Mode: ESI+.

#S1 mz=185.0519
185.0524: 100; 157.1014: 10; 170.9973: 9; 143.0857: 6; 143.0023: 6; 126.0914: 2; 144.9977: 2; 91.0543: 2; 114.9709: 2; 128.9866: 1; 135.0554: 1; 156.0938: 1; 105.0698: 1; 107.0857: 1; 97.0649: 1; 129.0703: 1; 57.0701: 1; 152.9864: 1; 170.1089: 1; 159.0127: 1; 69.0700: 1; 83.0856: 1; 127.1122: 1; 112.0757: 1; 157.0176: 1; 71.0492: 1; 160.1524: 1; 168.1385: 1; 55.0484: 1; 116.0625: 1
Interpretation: By mass alone: 107.0857 C8H11+, 105.0698 C8H9+. RT = 594 s

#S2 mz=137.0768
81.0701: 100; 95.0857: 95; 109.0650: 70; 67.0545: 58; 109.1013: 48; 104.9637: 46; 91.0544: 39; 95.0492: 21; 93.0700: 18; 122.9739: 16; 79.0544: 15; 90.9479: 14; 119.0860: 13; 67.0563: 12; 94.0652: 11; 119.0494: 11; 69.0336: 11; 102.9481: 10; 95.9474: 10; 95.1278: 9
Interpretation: No annotation. RT = 600 s

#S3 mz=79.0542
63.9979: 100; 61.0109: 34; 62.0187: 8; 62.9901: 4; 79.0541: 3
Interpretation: Tentative composition C6H7+. May be an in-source fragment. RT = 602 s

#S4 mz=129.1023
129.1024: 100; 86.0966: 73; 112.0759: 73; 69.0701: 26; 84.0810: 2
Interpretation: Tentatively piperidine-1-carboxamide, NC(=O)N1CCCCC1 (C6H12N2O, [M+H]+). RT = 621 s.
Candidates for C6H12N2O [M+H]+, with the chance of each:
  piperidine-1-carboxamide, NC(=O)N1CCCCC1 0.69
  something else 0.31
Annotated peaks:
  129.1024 C6H13N2O+ precursor
  112.0759 C6H10NO+ (NH3 lost)
  86.0966 C5H12N+ (HNCO lost)
  69.0701 C5H9+ (CH4N2O lost)

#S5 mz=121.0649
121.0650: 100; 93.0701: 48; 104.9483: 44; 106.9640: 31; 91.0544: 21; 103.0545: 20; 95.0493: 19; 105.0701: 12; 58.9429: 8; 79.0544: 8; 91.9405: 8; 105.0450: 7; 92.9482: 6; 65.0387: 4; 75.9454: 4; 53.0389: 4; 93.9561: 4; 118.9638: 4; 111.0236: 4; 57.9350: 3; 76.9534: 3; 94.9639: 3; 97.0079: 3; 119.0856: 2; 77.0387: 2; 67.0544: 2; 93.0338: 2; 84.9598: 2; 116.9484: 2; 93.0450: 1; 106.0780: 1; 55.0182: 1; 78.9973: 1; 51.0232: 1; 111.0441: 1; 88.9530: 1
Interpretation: Ion formula C8H9O+; adduct and structure open. RT = 634 s

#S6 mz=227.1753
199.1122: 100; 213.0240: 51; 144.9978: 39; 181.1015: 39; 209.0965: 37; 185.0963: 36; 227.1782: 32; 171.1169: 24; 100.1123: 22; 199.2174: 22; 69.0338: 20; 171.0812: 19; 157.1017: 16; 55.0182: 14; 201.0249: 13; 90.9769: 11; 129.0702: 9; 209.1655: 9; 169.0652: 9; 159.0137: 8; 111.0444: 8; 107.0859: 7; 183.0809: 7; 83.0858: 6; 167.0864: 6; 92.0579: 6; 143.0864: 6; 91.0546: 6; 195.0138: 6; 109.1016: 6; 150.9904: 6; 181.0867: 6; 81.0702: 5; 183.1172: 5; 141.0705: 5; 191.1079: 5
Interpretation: Tentative composition C12H23N2O2+. This scan alone may not settle the call. Some main peaks are unassigned, so the spectrum may be mixed. RT = 636 s

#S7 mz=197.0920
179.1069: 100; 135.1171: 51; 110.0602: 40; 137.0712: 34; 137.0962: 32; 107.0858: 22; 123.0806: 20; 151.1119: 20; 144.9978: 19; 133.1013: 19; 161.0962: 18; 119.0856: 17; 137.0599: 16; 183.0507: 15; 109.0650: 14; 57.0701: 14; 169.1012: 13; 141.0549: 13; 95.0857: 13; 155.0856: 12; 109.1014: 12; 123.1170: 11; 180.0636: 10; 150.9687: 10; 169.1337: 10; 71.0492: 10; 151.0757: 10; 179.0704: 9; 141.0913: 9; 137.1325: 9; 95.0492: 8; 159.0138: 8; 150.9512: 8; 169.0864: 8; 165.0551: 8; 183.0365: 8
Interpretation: Tentative composition C9H13N2O3+. RT = 641 s

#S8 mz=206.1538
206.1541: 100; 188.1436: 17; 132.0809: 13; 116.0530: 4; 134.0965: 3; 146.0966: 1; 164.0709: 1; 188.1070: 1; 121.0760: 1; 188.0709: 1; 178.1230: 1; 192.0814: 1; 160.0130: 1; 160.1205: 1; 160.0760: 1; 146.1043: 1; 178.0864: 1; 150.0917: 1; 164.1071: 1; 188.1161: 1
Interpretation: C13H20NO+; most likely C13H19NO as [M+H]+. No structure assigned. RT = 683 s.
Annotated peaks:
  206.1541 C13H20NO+ precursor
  188.1436 C13H18N+ (H2O lost)
  178.1230 C11H16NO+ (C2H4 lost)
  146.0966 C10H12N+ (C3H8O lost)
  134.0965 C9H12N+ (C4H8O lost)
  132.0809 C9H10N+ (C4H10O lost)

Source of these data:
MS platform: Q Exactive HF
Study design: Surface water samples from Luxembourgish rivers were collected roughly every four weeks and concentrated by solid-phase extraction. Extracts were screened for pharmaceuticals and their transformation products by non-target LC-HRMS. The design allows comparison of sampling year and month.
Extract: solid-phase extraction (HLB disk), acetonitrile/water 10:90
Setting: river, Luxembourg monitoring
Material: river surface water
Method: LC-HRMS Q Exactive HF, positive mode
Title: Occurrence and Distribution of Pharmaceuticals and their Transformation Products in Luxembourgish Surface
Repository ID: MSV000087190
